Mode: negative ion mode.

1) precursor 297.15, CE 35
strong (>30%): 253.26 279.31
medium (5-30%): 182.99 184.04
Tentative composition C16H25O3S-. The call may need more than this one scan. The spectrum may be mixed. Retention time: 6026 s.

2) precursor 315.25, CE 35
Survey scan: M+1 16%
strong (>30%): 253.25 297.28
Tentative composition C18H35O4-. The call may need more than this one scan. Retention time: 5991 s.

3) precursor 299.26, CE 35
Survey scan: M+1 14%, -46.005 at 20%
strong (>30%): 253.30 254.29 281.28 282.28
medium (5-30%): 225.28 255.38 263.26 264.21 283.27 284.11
Tentative composition C18H35O3-. The call may need more than this one scan. Retention time: 5978 s.

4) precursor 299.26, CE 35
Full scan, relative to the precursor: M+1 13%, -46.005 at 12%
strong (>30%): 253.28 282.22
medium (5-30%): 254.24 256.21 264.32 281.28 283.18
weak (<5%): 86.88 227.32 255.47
Tentative composition C18H35O3-. The call may need more than this one scan. Retention time: 6173 s.

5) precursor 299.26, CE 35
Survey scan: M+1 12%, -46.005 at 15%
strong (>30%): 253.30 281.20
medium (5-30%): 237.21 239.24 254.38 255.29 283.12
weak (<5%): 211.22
Tentative composition C18H35O3-. The call may need more than this one scan. Retention time: 6208 s.

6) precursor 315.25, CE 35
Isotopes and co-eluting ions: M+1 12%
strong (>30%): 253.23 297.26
Tentative composition C18H35O4-. The call may need more than this one scan. Retention time: 6012 s.

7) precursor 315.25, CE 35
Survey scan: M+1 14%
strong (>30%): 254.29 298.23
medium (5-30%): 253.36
Composition C18H35O4-; not identified further. This scan alone may not settle the call. Retention time: 6104 s.

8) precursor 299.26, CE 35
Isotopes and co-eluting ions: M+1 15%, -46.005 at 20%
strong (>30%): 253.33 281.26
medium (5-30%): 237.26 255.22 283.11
Tentative composition C18H35O3-. The call may need more than this one scan. Retention time: 6261 s.

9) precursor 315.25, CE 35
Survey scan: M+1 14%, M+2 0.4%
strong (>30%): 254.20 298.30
Composition C18H35O4-; not identified further. This scan alone may not settle the call. Retention time: 6101 s.

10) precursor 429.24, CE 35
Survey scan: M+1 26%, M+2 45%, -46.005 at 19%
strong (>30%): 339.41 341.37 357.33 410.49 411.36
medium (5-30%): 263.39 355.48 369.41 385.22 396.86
Tentative composition C20H36F3O6-. This ion alone may not settle the call. Retention time: 6093 s.

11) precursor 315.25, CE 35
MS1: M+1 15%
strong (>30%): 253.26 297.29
Composition C18H35O4-; not identified further. This scan alone may not settle the call. Retention time: 6092 s.

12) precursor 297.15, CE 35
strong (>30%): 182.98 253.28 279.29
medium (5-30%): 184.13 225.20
Tentative composition C16H25O3S-. The call may need more than this one scan. The spectrum may be mixed. Retention time: 5997 s.

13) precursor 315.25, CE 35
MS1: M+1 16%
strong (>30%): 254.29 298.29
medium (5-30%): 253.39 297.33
Composition C18H35O4-; not identified further. This scan alone may not settle the call. Retention time: 6099 s.

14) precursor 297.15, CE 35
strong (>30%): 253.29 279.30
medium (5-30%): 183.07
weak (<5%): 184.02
Tentative composition C16H25O3S-. The call may need more than this one scan. The spectrum may be mixed. Retention time: 6037 s.

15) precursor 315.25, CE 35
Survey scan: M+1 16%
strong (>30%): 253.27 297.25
Composition C18H35O4-; not identified further. This scan alone may not settle the call. Retention time: 6095 s.

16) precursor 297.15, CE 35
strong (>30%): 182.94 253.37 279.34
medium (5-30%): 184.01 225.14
Tentative composition C16H25O3S-. The call may need more than this one scan. The spectrum may be mixed. Retention time: 5967 s.

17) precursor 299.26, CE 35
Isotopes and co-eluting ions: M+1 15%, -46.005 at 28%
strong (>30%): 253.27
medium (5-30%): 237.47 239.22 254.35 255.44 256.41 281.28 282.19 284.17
Tentative composition C18H35O3-. The call may need more than this one scan. Retention time: 6119 s.

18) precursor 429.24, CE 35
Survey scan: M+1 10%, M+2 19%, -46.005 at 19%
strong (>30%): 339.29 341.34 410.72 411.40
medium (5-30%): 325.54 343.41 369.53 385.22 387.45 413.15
Tentative composition C20H36F3O6-. This ion alone may not settle the call. Retention time: 6096 s.

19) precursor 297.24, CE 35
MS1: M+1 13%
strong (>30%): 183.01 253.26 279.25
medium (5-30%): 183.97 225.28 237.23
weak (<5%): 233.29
Tentative composition C18H33O3-. The call may need more than this one scan. Retention time: 5994 s.

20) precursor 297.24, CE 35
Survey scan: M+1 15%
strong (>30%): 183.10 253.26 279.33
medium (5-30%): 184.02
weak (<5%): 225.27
Tentative composition C18H33O3-. The call may need more than this one scan. Retention time: 6022 s.

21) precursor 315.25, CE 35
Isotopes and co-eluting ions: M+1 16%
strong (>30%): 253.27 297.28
Tentative composition C18H35O4-. The call may need more than this one scan. Retention time: 6068 s.

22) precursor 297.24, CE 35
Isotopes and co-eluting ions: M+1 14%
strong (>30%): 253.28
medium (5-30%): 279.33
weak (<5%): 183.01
Composition C18H33O3-; not identified further. This ion alone may not settle the call. Retention time: 6106 s.

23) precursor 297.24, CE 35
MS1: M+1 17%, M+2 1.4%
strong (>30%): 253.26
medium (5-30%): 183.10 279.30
Composition C18H33O3-; not identified further. This ion alone may not settle the call. Retention time: 6103 s.

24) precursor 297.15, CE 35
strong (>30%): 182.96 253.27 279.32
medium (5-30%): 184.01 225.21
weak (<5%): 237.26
Tentative composition C16H25O3S-. The call may need more than this one scan. The spectrum may be mixed. Retention time: 6001 s.

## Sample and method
Acquired on: LTQ-FT (Thermo Fisher Scientific)
Sample metadata: blank or medium control
Title: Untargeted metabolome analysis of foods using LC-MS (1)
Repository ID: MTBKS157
